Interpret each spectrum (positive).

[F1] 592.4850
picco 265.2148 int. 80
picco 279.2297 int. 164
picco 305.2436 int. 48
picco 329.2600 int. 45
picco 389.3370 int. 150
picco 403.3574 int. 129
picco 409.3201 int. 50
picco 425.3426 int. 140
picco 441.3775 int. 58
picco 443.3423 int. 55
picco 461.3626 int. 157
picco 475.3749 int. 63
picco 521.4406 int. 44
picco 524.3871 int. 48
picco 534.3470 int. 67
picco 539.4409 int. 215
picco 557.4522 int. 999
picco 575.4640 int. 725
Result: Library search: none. Formula: undetermined. Neutral losses: NH3 to 575.4640, H2O + NH3 to 557.4522. Eluted at 152 s.

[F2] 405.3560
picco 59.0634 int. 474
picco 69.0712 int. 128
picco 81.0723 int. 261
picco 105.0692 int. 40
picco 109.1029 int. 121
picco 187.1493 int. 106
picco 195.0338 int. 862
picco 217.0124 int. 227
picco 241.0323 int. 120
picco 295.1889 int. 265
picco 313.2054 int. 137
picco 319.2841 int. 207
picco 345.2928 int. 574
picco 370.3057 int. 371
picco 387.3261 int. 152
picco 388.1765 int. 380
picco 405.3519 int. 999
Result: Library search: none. Formula: undetermined. Small ions: 109.1029 C8H13+, 69.0712 C5H9+. Eluted at 176 s.

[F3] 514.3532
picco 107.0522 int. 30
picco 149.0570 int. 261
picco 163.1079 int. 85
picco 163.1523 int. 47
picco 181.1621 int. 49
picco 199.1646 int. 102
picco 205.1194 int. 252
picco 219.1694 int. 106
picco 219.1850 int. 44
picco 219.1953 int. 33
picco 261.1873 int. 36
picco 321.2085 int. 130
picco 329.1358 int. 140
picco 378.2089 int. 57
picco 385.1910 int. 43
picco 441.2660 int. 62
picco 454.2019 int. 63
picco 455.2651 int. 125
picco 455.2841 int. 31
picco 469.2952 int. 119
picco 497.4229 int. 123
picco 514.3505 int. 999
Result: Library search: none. Formula: undetermined. Neutral losses: C3H9N to 455.2841. Small ions: 163.1079 C6H15N2O3+. Eluted at 179 s.

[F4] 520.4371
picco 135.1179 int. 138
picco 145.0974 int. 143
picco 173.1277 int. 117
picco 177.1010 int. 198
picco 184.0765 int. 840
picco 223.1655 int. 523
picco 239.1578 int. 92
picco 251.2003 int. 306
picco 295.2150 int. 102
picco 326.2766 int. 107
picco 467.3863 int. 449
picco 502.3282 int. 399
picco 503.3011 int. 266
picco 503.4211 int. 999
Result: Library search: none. Formula: undetermined. Small ions: 145.0974 C6H13N2O2+, 135.1179 C10H15+. Eluted at 180 s.

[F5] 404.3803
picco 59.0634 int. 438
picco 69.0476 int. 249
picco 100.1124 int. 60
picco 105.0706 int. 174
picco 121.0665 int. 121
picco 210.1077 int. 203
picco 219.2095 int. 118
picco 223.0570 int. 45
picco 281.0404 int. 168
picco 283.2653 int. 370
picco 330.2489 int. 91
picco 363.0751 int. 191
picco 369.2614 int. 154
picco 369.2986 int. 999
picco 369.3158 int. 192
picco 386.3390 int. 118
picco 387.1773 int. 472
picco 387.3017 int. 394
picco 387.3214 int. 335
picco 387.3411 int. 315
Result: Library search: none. Formula: undetermined. Small ions: 121.0665 C8H9O+, 105.0706 C8H9+, 100.1124 C6H14N+. Eluted at 237 s.

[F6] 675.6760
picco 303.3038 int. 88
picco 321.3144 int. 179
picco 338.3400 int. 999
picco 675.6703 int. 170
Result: Best ion formula, uncertain: C44H87N2O2+. Another ion of the same compound would help confirm this. Eluted at 277 s.

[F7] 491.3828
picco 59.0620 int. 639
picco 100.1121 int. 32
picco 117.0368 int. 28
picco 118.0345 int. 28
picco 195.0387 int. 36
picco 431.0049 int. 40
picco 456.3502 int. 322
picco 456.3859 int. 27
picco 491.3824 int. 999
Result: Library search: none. Formula: undetermined. Neutral losses: H2O + NH3 to 456.3502. Small ions: 100.1121 C6H14N+. Eluted at 312 s.

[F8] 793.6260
picco 184.0736 int. 999 = C5H15NO4P+
picco 185.0762 int. 168
picco 734.5669 int. 59
picco 735.5706 int. 671 = C44H80O6P+
picco 784.5825 int. 60
picco 785.5836 int. 55
Result: A weak lead: SM 41:5;O2, C46H85N2O6P, [M+H]+. Eluted at 407 s.

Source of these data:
Source: Homo sapiens
Method: positive mode QTOF
Material: fasted plasma
Clinical group: healthy control
Dataset: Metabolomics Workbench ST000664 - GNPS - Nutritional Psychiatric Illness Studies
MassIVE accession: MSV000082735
